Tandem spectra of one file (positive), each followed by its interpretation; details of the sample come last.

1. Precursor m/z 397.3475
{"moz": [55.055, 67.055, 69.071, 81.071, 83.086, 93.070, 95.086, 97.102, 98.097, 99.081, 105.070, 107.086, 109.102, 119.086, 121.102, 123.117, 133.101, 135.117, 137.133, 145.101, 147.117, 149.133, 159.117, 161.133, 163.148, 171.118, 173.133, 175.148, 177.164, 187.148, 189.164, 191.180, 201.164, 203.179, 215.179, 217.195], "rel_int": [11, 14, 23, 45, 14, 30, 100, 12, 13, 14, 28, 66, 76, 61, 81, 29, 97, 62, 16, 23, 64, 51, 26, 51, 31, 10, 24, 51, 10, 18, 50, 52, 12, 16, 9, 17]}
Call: Low-mass fragments fit 173.133 C13H17+, 171.118 C13H15+, 163.148 C12H19+, 161.133 C12H17+, 159.117 C12H15+, 149.133 C11H17+, 145.101 C11H13+, 137.133 C10H17+, 123.117 C9H15+, 119.086 C9H11+, 109.102 C8H13+, 107.086 C8H11+, 105.070 C8H9+, 99.081 C6H11O+, 98.097 C6H12N+, 97.102 C7H13+, 95.086 C7H11+, 93.070 C7H9+, 81.071 C6H9+. Formula: undetermined. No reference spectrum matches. RT 427 s.

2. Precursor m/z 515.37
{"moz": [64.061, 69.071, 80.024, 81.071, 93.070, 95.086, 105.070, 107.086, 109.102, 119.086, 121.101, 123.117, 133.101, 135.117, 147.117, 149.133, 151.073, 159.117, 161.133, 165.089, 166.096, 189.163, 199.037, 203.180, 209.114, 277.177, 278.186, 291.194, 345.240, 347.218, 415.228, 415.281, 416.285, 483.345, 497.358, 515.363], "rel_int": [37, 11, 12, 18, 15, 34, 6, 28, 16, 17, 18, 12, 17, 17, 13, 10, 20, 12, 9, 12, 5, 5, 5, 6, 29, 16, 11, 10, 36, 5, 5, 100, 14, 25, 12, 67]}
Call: Low-mass fragments fit 161.133 C12H17+, 159.117 C12H15+, 149.133 C11H17+, 123.117 C9H15+, 119.086 C9H11+, 109.102 C8H13+, 107.086 C8H11+, 105.070 C8H9+, 95.086 C7H11+, 93.070 C7H9+, 81.071 C6H9+, 69.071 C5H9+. Formula: undetermined. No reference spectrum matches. RT 428 s.

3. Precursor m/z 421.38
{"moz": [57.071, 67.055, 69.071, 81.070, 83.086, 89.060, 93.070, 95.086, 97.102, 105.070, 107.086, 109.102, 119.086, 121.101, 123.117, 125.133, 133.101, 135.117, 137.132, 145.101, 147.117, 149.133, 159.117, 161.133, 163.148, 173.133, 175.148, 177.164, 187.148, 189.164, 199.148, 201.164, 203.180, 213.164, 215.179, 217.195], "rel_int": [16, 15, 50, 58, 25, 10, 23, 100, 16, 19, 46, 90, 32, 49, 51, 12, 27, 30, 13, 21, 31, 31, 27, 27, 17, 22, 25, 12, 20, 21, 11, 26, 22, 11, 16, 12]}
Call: Low-mass fragments fit 173.133 C13H17+, 163.148 C12H19+, 161.133 C12H17+, 159.117 C12H15+, 149.133 C11H17+, 145.101 C11H13+, 137.132 C10H17+, 125.133 C9H17+, 123.117 C9H15+, 119.086 C9H11+, 109.102 C8H13+, 107.086 C8H11+, 105.070 C8H9+, 97.102 C7H13+, 95.086 C7H11+, 93.070 C7H9+, 89.060 C4H9O2+, 83.086 C6H11+, 81.070 C6H9+, 69.071 C5H9+, 67.055 C5H7+. Formula: undetermined. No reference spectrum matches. RT 429 s.

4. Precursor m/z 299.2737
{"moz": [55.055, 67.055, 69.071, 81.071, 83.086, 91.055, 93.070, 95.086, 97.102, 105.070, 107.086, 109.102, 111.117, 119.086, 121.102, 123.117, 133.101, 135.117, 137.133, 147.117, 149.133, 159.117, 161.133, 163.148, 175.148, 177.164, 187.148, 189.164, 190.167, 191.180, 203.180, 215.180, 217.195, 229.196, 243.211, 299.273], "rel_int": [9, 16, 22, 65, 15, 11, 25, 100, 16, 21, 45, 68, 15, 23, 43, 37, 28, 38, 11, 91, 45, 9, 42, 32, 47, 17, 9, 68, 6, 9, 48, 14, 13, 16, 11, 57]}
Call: Low-mass fragments fit 163.148 C12H19+, 161.133 C12H17+, 159.117 C12H15+, 149.133 C11H17+, 137.133 C10H17+, 123.117 C9H15+, 119.086 C9H11+, 111.117 C8H15+, 109.102 C8H13+, 107.086 C8H11+, 105.070 C8H9+, 97.102 C7H13+, 95.086 C7H11+, 93.070 C7H9+, 91.055 C7H7+, 83.086 C6H11+, 81.071 C6H9+. Formula: undetermined. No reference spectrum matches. RT 430 s.

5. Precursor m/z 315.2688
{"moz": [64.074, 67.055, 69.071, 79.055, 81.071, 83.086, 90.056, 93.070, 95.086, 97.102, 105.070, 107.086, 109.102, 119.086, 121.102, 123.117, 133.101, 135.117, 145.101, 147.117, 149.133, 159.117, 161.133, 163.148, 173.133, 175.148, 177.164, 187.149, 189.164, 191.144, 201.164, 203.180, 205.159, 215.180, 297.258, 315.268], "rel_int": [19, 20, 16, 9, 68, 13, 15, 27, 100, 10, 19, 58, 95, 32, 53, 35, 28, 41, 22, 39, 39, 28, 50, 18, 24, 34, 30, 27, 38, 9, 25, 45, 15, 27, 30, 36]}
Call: Low-mass fragments fit 173.133 C13H17+, 163.148 C12H19+, 161.133 C12H17+, 159.117 C12H15+, 149.133 C11H17+, 145.101 C11H13+, 123.117 C9H15+, 119.086 C9H11+, 109.102 C8H13+, 107.086 C8H11+, 105.070 C8H9+, 97.102 C7H13+, 95.086 C7H11+, 93.070 C7H9+, 90.056 C3H8NO2+, 83.086 C6H11+, 81.071 C6H9+, 79.055 C6H7+. Formula: undetermined. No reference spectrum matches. RT 430 s.

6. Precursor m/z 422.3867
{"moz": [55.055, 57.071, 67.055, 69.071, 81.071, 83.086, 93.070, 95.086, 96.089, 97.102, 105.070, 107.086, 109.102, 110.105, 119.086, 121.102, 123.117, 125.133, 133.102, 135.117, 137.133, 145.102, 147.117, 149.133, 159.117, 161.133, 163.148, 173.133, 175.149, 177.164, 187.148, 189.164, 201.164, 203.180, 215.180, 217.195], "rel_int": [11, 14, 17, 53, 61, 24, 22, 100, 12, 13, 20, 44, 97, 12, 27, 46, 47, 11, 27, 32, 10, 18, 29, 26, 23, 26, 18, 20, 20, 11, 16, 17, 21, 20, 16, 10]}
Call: Tentative composition C31H49+. What was isolated is the M+1 isotope of that ion. Confidence 0.82. RT 430 s.

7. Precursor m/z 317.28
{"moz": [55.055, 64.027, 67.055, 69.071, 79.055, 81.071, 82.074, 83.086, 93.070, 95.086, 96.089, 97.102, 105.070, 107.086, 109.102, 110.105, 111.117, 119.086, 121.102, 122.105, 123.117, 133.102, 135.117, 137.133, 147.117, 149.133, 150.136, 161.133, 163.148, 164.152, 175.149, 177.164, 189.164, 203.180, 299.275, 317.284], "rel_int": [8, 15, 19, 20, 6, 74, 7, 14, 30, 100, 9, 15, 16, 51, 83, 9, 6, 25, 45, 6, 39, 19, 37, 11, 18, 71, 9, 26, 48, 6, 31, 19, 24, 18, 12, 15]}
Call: Low-mass fragments fit 137.133 C10H17+, 123.117 C9H15+, 111.117 C8H15+, 109.102 C8H13+, 107.086 C8H11+, 105.070 C8H9+, 97.102 C7H13+, 95.086 C7H11+, 93.070 C7H9+, 83.086 C6H11+, 81.071 C6H9+, 79.055 C6H7+, 67.055 C5H7+. Formula: undetermined. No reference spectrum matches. RT 430 s.

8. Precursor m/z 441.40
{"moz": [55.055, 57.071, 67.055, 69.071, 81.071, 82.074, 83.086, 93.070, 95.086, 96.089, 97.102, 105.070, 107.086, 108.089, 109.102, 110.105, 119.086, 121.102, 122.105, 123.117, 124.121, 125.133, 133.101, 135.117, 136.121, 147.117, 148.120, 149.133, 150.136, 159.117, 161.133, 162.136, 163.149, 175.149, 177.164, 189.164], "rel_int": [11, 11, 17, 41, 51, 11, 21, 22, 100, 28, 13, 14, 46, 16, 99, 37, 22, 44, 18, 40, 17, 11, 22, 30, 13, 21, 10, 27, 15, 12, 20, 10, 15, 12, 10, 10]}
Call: Low-mass fragments fit 163.149 C12H19+, 161.133 C12H17+, 159.117 C12H15+, 149.133 C11H17+, 125.133 C9H17+, 123.117 C9H15+, 119.086 C9H11+, 109.102 C8H13+, 107.086 C8H11+, 105.070 C8H9+, 97.102 C7H13+, 95.086 C7H11+, 93.070 C7H9+, 83.086 C6H11+, 81.071 C6H9+. Formula: undetermined. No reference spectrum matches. RT 430 s.

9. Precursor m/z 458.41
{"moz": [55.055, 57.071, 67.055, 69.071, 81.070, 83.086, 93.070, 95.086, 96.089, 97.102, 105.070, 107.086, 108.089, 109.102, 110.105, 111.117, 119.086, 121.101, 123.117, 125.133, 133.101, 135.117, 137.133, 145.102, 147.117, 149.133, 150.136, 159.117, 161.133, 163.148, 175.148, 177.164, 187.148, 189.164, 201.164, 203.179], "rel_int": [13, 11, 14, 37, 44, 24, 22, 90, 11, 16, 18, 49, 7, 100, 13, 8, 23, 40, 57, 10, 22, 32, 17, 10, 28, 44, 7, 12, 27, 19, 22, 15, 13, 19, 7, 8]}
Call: Low-mass fragments fit 163.148 C12H19+, 161.133 C12H17+, 159.117 C12H15+, 149.133 C11H17+, 145.102 C11H13+, 137.133 C10H17+, 125.133 C9H17+, 123.117 C9H15+, 119.086 C9H11+, 111.117 C8H15+, 109.102 C8H13+, 107.086 C8H11+, 105.070 C8H9+, 97.102 C7H13+, 95.086 C7H11+, 93.070 C7H9+, 83.086 C6H11+, 81.070 C6H9+, 69.071 C5H9+. Formula: undetermined. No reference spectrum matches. RT 431 s.

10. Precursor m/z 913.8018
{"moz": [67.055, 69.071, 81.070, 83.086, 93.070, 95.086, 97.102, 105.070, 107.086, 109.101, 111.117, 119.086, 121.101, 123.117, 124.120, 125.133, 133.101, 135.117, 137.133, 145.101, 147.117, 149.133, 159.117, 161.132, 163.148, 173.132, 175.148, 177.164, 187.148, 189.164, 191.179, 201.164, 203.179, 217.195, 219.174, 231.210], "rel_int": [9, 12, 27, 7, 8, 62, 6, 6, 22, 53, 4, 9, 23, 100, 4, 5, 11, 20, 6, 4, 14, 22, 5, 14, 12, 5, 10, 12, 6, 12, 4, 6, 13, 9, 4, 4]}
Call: Low-mass fragments fit 173.132 C13H17+, 163.148 C12H19+, 161.132 C12H17+, 149.133 C11H17+, 137.133 C10H17+, 123.117 C9H15+, 119.086 C9H11+, 109.101 C8H13+, 107.086 C8H11+, 105.070 C8H9+, 97.102 C7H13+, 95.086 C7H11+, 93.070 C7H9+, 83.086 C6H11+, 81.070 C6H9+, 69.071 C5H9+, 67.055 C5H7+. Formula: undetermined. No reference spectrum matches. RT 431 s.

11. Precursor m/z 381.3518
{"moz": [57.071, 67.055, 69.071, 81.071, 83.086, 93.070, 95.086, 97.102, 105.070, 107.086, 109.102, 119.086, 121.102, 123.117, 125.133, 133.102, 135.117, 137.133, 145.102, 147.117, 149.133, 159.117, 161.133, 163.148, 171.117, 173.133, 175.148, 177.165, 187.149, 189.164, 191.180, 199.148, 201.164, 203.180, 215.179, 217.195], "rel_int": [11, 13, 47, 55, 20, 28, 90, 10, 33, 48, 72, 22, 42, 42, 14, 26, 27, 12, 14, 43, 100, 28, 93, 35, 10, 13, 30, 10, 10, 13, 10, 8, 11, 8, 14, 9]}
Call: Low-mass fragments fit 173.133 C13H17+, 171.117 C13H15+, 163.148 C12H19+, 161.133 C12H17+, 159.117 C12H15+, 149.133 C11H17+, 145.102 C11H13+, 137.133 C10H17+, 125.133 C9H17+, 123.117 C9H15+, 119.086 C9H11+, 109.102 C8H13+, 107.086 C8H11+, 105.070 C8H9+, 97.102 C7H13+, 95.086 C7H11+, 93.070 C7H9+, 83.086 C6H11+, 81.071 C6H9+, 67.055 C5H7+. Formula: undetermined. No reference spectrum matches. RT 431 s.

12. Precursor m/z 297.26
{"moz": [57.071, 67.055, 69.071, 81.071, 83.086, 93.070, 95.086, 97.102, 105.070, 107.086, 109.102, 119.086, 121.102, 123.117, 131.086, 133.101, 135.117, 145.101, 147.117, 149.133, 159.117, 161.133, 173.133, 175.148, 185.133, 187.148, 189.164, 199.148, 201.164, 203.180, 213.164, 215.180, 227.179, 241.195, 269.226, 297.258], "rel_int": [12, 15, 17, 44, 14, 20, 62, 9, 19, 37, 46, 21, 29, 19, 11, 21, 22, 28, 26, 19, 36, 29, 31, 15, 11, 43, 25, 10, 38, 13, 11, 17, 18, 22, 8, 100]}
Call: Low-mass fragments fit 173.133 C13H17+, 159.117 C12H15+, 123.117 C9H15+, 119.086 C9H11+, 109.102 C8H13+, 107.086 C8H11+, 105.070 C8H9+, 97.102 C7H13+, 95.086 C7H11+, 93.070 C7H9+, 83.086 C6H11+, 81.071 C6H9+. Formula: undetermined. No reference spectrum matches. RT 431 s.

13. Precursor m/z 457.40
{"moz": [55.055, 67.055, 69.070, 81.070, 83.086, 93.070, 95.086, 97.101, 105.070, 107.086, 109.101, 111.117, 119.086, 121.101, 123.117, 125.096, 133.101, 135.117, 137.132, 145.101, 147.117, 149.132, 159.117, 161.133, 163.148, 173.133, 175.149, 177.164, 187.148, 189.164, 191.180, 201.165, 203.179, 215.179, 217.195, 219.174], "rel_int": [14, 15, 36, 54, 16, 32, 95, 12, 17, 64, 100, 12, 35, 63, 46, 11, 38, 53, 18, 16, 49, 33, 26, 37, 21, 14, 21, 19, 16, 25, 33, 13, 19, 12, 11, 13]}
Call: Low-mass fragments fit 173.133 C13H17+, 163.148 C12H19+, 161.133 C12H17+, 159.117 C12H15+, 149.132 C11H17+, 145.101 C11H13+, 137.132 C10H17+, 125.096 C8H13O+, 123.117 C9H15+, 119.086 C9H11+, 111.117 C8H15+, 109.101 C8H13+, 107.086 C8H11+, 105.070 C8H9+, 97.101 C7H13+, 95.086 C7H11+, 93.070 C7H9+, 83.086 C6H11+, 81.070 C6H9+, 69.070 C5H9+, 67.055 C5H7+, 55.055 C4H7+. Formula: undetermined. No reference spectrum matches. RT 434 s.

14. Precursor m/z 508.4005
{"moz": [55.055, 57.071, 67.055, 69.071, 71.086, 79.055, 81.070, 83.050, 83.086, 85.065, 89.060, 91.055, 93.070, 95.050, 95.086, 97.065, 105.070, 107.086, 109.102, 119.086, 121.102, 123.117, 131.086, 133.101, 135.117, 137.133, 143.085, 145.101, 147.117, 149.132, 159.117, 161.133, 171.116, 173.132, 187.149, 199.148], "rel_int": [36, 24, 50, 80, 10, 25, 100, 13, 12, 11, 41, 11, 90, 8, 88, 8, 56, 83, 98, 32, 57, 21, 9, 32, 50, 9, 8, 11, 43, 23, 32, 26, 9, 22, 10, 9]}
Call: Low-mass fragments fit 173.132 C13H17+, 161.133 C12H17+, 159.117 C12H15+, 149.132 C11H17+, 145.101 C11H13+, 143.085 C11H11+, 137.133 C10H17+, 131.086 C10H11+, 123.117 C9H15+, 119.086 C9H11+, 109.102 C8H13+, 107.086 C8H11+, 105.070 C8H9+, 97.065 C6H9O+, 95.086 C7H11+, 95.050 C6H7O+, 93.070 C7H9+, 91.055 C7H7+, 89.060 C4H9O2+, 85.065 C5H9O+, 83.086 C6H11+, 83.050 C5H7O+, 81.070 C6H9+, 79.055 C6H7+, 69.071 C5H9+, 57.071 C4H9+, 55.055 C4H7+. Formula: undetermined. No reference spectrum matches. RT 434 s.

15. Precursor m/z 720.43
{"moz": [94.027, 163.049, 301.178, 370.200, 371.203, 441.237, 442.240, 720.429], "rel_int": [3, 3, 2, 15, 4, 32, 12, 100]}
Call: Tentatively Antioxidant 697, CC(C)(C)c1cc(CCC(=O)OCCNC(=O)C(=O)NCCOC(=O)CCc2cc(C(C)(C)C)c(O)c(C(C)(C)C)c2)cc(C(C)(C)C)c1O or a related isomer (C40H60N2O8, [M+Na]+). What was isolated is the M+1 isotope of that ion. Confidence 0.62. RT 436 s.

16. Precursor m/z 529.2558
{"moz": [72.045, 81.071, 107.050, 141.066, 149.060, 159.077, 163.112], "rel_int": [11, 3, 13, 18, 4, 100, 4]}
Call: Low-mass fragments fit 159.077 C6H11N2O3+, 141.066 C6H9N2O2+, 107.050 C7H7O+, 72.045 C3H6NO+. Formula: undetermined. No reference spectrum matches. RT 436 s.

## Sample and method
Source: Euphorbiaceae
Mass spectrometer: Q-Exactive Plus
Preparation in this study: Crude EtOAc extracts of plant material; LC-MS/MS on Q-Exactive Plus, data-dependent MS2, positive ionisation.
Sample: setting: New Caledonia; extract: ethyl acetate; material: plant crude extract; method: Q-Exactive Plus, ddMS2, positive mode
Project: New Caledonian Euphorbiaceae part2
